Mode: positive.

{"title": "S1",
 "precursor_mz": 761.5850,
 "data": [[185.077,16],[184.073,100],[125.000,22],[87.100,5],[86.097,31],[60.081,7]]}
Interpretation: Tentative composition C42H83NO8P+. What was isolated is the M+1 isotope of that ion. tR 4.4 min.

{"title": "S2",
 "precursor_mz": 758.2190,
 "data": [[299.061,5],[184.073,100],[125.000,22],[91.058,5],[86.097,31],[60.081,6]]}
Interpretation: By mass alone: 86.097 C5H12N+, 60.081 C3H10N+. tR 4.6 min.

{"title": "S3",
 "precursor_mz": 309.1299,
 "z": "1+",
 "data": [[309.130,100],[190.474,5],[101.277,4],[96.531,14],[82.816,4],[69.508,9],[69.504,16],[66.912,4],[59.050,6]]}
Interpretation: Tentative composition C14H22NaO6+. Another ion of the same compound would help confirm this. tR 4.5 min.

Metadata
Sample origin: Golden Syrian hamster
MS platform: Q Exactive Plus
Material: gut
Treatment: no antibiotics
Health: infected with Leishmania donovani
Method: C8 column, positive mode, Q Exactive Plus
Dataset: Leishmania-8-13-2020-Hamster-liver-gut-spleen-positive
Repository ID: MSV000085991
